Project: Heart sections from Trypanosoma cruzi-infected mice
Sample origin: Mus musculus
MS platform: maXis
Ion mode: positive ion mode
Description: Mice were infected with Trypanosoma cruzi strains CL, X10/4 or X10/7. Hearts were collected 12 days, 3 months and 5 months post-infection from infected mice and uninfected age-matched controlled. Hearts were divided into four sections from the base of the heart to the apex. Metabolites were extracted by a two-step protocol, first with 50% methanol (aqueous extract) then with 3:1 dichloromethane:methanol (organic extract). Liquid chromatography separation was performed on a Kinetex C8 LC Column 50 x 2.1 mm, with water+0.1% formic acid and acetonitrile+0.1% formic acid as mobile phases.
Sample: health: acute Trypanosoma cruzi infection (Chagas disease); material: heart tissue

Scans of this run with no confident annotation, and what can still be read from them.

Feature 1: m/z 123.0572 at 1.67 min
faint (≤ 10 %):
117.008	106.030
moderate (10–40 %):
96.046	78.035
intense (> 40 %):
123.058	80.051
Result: Losses from the precursor: HCN to 96.046, HNCO to 80.051, CH3NO to 78.035. By mass alone: 96.046 C5H6NO+, 80.051 C5H6N+.

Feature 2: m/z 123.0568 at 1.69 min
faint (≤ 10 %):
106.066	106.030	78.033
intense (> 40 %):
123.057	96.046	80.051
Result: Losses from the precursor: NH3 to 106.030, HCN to 96.046, HNCO to 80.051. By mass alone: 80.051 C5H6N+.

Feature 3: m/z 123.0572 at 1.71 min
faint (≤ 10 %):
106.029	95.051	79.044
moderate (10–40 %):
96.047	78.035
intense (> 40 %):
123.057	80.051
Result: Losses from the precursor: HCN to 96.047, HNCO to 80.051. By mass alone: 80.051 C5H6N+, 78.035 C5H4N+.

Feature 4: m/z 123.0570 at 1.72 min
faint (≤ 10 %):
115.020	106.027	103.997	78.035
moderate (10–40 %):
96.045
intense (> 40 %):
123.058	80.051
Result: Losses from the precursor: HNCO to 80.051, CH3NO to 78.035. By mass alone: 80.051 C5H6N+.

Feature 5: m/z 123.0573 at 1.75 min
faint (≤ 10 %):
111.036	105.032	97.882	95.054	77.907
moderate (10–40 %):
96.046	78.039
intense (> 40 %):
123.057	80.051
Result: Losses from the precursor: HCN to 96.046, HNCO to 80.051.

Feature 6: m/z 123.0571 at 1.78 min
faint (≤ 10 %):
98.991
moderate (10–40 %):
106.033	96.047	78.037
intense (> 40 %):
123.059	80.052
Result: Losses from the precursor: HCN to 96.047, HNCO to 80.052, CH3NO to 78.037.

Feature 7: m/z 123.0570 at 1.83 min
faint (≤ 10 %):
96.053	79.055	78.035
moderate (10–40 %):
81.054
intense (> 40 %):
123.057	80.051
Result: Losses from the precursor: HNCO to 80.051. By mass alone: 80.051 C5H6N+, 79.055 C6H7+.

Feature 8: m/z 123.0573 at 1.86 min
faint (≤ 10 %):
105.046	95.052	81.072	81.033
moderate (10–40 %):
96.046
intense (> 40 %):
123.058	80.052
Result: Losses from the precursor: HCN to 96.046, HNCO to 80.052.

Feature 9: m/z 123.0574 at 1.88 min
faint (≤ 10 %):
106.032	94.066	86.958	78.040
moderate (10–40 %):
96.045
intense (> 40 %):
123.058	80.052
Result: Losses from the precursor: HNCO to 80.052.

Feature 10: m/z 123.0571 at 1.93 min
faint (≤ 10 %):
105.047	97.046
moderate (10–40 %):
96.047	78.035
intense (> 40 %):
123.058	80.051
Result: Losses from the precursor: HCN to 96.047, HNCO to 80.051, CH3NO to 78.035. By mass alone: 80.051 C5H6N+.

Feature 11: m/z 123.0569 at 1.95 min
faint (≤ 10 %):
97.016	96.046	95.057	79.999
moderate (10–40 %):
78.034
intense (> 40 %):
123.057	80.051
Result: Losses from the precursor: HNCO to 80.051, CH3NO to 78.034. By mass alone: 96.046 C5H6NO+, 80.051 C5H6N+, 78.034 C5H4N+.

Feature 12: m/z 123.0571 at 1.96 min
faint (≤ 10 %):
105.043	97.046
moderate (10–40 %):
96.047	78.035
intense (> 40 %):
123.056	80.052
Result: Losses from the precursor: HCN to 96.047, HNCO to 80.052, CH3NO to 78.035.

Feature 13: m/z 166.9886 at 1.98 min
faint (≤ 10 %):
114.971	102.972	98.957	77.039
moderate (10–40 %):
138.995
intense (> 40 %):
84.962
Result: Reads as inorganic or metal-containing ion.

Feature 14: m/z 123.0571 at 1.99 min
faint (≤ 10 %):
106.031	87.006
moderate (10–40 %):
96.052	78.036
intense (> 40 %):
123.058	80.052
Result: Losses from the precursor: HNCO to 80.052, CH3NO to 78.036.

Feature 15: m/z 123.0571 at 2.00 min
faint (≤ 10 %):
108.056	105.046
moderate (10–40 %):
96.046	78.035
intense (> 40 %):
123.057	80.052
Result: Losses from the precursor: H2O to 105.046, HCN to 96.046, HNCO to 80.052, CH3NO to 78.035. By mass alone: 96.046 C5H6NO+.

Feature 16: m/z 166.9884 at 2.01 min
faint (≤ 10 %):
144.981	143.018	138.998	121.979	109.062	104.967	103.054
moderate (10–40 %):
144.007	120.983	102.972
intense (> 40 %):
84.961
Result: Reads as inorganic or metal-containing ion.
